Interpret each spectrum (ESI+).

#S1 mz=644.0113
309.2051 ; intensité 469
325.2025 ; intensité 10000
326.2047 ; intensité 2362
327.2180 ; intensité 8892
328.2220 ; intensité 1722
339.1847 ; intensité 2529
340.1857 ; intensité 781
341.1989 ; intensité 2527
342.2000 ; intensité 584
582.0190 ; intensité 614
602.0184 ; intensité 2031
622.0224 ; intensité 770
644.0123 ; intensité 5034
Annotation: Reads as inorganic or metal-containing ion. A better scan would help confirm this. (p = 0.77). Eluted at 0.0 min.

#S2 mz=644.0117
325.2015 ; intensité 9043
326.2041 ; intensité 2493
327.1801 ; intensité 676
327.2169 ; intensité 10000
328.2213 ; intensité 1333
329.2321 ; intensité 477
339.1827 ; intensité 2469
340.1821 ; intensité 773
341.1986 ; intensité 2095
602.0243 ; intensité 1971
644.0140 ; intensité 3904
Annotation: Reads as inorganic or metal-containing ion. A better scan would help confirm this. (p = 0.78). Eluted at 0.0 min.

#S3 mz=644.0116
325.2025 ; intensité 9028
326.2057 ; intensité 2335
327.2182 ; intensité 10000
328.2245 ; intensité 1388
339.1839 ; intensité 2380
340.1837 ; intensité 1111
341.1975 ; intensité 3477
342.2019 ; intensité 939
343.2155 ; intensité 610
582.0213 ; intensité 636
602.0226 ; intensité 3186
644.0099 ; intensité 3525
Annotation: Reads as inorganic or metal-containing ion. A better scan would help confirm this. (p = 0.77). Eluted at 0.1 min.

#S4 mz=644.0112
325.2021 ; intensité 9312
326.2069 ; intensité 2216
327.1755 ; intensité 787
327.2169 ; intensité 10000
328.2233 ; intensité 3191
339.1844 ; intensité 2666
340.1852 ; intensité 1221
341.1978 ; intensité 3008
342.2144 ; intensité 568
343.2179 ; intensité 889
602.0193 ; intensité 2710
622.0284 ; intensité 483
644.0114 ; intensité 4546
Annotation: Reads as inorganic or metal-containing ion. A better scan would help confirm this. (p = 0.78). Eluted at 0.1 min.

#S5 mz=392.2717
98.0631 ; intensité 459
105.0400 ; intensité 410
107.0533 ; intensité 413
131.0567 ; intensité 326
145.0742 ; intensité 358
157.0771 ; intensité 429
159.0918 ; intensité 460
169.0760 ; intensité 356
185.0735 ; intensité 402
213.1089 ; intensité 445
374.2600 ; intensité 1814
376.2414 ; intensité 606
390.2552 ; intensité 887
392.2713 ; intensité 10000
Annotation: Losses from the precursor: H2O to 374.2600. By mass alone: 159.0918 C10H11N2+. Possible markers: 159.0918 (tryptophan immonium). Eluted at 0.3 min.

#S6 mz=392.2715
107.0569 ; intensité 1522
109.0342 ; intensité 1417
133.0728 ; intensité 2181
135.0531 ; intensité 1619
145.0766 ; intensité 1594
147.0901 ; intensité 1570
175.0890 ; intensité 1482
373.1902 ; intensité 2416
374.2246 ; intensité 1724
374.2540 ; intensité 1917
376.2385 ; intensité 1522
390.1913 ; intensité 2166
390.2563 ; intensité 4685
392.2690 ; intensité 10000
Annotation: No annotation. Eluted at 0.4 min.

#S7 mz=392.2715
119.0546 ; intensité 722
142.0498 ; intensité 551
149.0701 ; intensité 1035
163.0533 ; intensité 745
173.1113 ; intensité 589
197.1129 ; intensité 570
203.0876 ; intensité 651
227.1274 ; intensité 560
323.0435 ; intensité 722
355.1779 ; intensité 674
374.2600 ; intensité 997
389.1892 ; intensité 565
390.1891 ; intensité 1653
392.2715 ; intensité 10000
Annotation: Losses from the precursor: H2O to 374.2600. By mass alone: 142.0498 C6H8NO3+. Eluted at 0.4 min.

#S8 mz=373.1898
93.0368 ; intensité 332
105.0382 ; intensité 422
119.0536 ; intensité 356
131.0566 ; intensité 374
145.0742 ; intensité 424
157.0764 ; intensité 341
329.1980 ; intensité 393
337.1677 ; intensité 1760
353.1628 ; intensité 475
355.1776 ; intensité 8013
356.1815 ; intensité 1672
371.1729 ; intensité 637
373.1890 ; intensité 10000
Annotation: Losses from the precursor: H2O to 355.1776, 2 H2O to 337.1677. Eluted at 0.6 min.

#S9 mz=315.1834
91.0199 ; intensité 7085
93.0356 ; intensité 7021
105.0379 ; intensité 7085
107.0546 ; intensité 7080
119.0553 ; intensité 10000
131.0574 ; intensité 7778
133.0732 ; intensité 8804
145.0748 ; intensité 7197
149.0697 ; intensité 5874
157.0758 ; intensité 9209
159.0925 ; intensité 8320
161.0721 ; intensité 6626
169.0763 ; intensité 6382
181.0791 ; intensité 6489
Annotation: By mass alone: 157.0758 C10H9N2+. Eluted at 0.6 min.

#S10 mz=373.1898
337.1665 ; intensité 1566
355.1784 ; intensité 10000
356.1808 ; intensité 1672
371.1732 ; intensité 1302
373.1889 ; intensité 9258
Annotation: Losses from the precursor: H2O to 355.1784. Ranked ion formulas (unconfirmed): C17H30N2O5P+ (54% of fragment height). Eluted at 0.7 min.

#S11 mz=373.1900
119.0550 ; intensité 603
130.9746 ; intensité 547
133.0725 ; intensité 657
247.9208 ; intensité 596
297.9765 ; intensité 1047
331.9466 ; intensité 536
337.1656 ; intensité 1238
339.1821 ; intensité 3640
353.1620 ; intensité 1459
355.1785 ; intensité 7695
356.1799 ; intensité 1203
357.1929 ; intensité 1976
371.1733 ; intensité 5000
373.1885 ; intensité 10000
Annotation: Losses from the precursor: H2O to 355.1785. Eluted at 0.7 min.

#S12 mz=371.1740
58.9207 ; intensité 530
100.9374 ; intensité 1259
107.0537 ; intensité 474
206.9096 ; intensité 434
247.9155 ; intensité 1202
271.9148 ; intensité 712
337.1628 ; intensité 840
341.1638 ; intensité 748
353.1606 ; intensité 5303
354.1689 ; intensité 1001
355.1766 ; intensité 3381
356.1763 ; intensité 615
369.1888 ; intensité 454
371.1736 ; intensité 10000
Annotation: Losses from the precursor: CH2O to 341.1638. Eluted at 0.7 min.

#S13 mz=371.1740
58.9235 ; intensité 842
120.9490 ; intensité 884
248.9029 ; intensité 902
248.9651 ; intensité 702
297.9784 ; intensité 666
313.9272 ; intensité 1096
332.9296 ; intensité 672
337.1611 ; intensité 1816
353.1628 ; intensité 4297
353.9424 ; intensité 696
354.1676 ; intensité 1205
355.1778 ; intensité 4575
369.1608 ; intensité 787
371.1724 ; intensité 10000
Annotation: Losses from the precursor: H2O to 353.1628. Eluted at 0.8 min.

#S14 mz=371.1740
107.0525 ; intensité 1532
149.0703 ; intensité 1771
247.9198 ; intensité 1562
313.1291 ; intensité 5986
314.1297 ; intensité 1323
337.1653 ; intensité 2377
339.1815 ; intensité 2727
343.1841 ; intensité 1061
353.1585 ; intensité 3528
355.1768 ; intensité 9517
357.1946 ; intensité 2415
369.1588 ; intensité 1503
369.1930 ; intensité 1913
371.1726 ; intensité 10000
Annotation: No annotation. Eluted at 0.9 min.

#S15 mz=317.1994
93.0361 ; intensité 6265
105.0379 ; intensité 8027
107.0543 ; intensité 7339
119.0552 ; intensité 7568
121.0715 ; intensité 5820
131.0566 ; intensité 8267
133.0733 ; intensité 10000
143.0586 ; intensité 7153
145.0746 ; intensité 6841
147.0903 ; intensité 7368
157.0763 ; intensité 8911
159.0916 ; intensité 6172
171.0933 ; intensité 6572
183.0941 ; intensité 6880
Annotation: By mass alone: 159.0916 C10H11N2+, 157.0763 C10H9N2+. Possible markers: 159.0916 (tryptophan immonium). Eluted at 0.9 min.

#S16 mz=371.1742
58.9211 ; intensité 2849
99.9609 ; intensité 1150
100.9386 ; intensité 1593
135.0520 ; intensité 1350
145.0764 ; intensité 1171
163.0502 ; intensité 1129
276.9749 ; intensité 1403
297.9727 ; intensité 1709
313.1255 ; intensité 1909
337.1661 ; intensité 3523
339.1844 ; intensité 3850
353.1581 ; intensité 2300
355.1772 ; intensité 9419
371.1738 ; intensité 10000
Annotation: By mass alone: 145.0764 C9H9N2+. Eluted at 0.9 min.

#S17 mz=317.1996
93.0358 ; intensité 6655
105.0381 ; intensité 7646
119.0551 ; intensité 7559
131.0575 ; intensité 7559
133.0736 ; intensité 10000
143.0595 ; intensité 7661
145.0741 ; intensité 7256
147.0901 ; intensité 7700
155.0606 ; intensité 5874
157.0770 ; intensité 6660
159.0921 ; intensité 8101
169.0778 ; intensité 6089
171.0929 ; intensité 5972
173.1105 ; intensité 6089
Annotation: By mass alone: 159.0921 C10H11N2+, 155.0606 C10H7N2+. Possible markers: 159.0921 (tryptophan immonium). Eluted at 1.0 min.

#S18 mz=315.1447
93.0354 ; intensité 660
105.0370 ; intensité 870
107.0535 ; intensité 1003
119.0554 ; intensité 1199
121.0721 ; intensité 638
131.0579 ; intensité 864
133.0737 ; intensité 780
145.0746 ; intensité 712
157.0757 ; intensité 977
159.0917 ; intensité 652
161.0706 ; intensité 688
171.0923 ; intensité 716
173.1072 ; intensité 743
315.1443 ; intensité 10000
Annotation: By mass alone: 173.1072 C11H13N2+, 159.0917 C10H11N2+, 157.0757 C10H9N2+. Possible markers: 159.0917 (tryptophan immonium). Eluted at 1.0 min.

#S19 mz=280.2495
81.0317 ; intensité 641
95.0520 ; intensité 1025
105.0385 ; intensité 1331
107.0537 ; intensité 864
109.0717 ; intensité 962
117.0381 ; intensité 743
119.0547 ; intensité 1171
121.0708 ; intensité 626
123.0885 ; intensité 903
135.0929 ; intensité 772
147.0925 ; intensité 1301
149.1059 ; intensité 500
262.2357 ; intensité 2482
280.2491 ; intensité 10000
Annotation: Not annotated. Eluted at 1.0 min.

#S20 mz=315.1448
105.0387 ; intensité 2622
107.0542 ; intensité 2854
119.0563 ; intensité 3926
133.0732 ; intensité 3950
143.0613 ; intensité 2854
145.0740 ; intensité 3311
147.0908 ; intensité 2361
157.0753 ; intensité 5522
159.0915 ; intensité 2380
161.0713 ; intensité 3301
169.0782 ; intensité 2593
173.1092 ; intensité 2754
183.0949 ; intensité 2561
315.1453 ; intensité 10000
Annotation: By mass alone: 159.0915 C10H11N2+. Possible markers: 159.0915 (tryptophan immonium). Eluted at 1.0 min.

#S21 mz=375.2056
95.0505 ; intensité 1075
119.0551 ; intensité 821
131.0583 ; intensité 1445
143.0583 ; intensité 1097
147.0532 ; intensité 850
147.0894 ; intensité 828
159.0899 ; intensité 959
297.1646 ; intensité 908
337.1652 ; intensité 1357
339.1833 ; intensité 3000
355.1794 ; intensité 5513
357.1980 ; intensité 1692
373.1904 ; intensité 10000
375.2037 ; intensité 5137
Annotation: Losses from the precursor: 2 H2O to 339.1833. Eluted at 1.1 min.

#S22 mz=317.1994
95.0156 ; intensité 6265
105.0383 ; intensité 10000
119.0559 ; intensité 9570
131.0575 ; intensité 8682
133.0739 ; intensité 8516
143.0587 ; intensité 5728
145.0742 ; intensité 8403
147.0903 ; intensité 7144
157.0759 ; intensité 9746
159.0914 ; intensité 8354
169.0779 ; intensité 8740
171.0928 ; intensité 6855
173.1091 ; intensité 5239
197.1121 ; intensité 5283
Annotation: By mass alone: 159.0914 C10H11N2+, 157.0759 C10H9N2+. Possible markers: 159.0914 (tryptophan immonium). Eluted at 1.2 min.

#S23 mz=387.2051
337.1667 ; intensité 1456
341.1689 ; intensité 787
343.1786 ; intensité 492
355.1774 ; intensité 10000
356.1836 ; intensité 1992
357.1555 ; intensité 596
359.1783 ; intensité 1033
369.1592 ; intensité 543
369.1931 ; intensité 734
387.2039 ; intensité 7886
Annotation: Losses from the precursor: CH4O to 355.1774. Ranked ion formulas (unconfirmed): C18H32N2O5P+ (43% of fragment height). Eluted at 1.2 min.

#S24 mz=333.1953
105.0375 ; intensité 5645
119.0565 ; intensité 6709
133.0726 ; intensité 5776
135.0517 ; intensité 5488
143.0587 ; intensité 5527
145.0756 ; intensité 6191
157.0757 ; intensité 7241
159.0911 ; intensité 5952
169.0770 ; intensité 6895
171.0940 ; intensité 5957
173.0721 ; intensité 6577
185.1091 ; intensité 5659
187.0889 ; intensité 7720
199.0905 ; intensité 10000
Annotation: By mass alone: 159.0911 C10H11N2+, 157.0757 C10H9N2+, 145.0756 C9H9N2+. Possible markers: 159.0911 (tryptophan immonium). Eluted at 1.2 min.

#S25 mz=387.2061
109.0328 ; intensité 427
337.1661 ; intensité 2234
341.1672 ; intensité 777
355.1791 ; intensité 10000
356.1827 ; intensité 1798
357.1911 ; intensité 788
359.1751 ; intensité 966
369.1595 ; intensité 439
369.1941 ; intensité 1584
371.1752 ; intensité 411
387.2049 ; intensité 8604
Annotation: Losses from the precursor: H2O to 369.1941, CH4O to 355.1791. Eluted at 1.3 min.

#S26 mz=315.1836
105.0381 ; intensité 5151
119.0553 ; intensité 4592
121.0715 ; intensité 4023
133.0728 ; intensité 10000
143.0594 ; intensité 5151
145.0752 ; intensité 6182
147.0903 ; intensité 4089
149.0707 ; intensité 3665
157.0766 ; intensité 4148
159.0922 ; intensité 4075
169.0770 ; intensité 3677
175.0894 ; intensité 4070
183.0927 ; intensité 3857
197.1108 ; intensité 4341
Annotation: By mass alone: 159.0922 C10H11N2+, 157.0766 C10H9N2+. Possible markers: 159.0922 (tryptophan immonium). Eluted at 1.3 min.

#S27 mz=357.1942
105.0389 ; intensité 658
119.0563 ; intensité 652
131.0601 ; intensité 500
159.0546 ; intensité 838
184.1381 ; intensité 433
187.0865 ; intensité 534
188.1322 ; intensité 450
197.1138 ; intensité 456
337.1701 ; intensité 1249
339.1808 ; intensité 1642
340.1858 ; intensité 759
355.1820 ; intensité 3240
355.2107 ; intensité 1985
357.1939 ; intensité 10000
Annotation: By mass alone: 131.0601 C8H7N2+. Eluted at 1.5 min.

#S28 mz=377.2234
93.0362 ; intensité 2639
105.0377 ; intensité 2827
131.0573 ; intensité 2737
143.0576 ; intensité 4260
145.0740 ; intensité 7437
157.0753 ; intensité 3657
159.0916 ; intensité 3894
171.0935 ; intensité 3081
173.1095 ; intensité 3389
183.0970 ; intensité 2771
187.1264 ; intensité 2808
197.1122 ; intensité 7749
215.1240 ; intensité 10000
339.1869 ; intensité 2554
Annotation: By mass alone: 159.0916 C10H11N2+. Possible markers: 159.0916 (tryptophan immonium). Eluted at 1.6 min.

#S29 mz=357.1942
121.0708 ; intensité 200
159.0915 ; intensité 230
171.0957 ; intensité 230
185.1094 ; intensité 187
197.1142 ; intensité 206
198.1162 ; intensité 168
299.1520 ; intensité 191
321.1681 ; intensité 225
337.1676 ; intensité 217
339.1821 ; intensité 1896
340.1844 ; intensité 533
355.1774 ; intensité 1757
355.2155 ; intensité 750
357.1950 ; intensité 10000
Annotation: Losses from the precursor: H2O to 339.1821. By mass alone: 159.0915 C10H11N2+. Eluted at 1.6 min.

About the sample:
Organism or sample type: Sarcophyton glaucum
Instrument: maXis
Sample: setting: Wonder Channel; extract: dichloromethane-methanol (1:1); latitude and longitude as deposited: 7.18 N, 134.36 E; strain: S. glaucum clade F; method: C18 reverse phase, ESI positive, maXis; material: soft coral crude extract
Study: Sarcophyton coral samples from Palau
Accession: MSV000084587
